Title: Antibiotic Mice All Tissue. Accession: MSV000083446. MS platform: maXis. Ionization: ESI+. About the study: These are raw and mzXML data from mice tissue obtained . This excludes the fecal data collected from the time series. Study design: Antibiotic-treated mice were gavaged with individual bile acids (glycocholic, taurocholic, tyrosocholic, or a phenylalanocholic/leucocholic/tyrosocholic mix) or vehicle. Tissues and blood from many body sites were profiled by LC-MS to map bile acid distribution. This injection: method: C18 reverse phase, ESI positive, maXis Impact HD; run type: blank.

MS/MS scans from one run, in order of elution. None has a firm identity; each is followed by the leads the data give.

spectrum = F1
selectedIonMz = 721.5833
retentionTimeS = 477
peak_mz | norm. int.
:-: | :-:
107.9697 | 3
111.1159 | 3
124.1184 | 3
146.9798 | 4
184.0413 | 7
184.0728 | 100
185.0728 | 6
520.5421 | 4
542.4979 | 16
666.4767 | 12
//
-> A weak lead: PC O-31:1, C39H78NO7P, [M+NH4]+.
Fragment ions: 184.0728: C5H15NO4P+; 520.5421: C35H70NO+

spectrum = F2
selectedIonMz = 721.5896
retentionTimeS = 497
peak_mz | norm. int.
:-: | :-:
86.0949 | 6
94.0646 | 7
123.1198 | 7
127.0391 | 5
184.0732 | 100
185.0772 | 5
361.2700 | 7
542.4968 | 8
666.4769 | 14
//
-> A weak lead: PC O-31:1, C39H78NO7P, [M+NH4]+.
Fragment ions: 94.0646: C6H8N+; 127.0391: C6H7O3+; 184.0732: C5H15NO4P+

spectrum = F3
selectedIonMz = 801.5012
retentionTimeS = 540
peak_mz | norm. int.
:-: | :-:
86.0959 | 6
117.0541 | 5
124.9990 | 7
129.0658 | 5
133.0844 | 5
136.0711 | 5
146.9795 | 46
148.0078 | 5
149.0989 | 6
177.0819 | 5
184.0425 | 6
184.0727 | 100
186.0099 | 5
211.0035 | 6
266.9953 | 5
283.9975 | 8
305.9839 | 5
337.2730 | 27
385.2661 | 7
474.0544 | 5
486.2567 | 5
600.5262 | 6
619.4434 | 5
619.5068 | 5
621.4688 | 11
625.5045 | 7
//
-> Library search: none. No confident formula. Low-mass fragments fit 117.0541 C5H9O3+, 86.0959 C5H12N+.

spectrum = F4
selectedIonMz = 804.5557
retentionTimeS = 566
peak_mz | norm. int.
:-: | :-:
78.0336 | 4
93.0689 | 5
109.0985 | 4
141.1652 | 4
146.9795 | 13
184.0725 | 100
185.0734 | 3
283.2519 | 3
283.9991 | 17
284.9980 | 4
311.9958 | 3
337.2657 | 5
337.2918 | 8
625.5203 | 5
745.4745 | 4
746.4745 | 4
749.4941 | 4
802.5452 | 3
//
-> C46H79NO8P+; most likely C46H78NO8P as [M+H]+. No structure assigned. Class: Glycerophospholipids.
Fragment ions: 78.0336: C5H4N+; 93.0689: C7H9+; 184.0725: C5H15NO4P+; 746.4745: C42H69NO8P+ loss of C4H10

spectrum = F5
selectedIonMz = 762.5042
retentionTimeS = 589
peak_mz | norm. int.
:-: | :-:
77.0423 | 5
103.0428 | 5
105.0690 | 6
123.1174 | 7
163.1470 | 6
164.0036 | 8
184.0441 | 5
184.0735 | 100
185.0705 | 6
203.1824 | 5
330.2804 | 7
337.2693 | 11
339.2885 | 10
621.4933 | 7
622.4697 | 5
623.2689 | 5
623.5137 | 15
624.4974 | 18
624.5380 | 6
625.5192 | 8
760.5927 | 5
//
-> Tentative composition C43H73NO8P+. Class: Glycerophospholipids.
Fragment ions: 105.0690: C8H9+; 123.1174: C9H15+; 163.1470: C12H19+; 184.0735: C5H15NO4P+; 330.2804: C22H36NO+; 339.2885: C21H39O3+; 625.5192: C41H69O4+
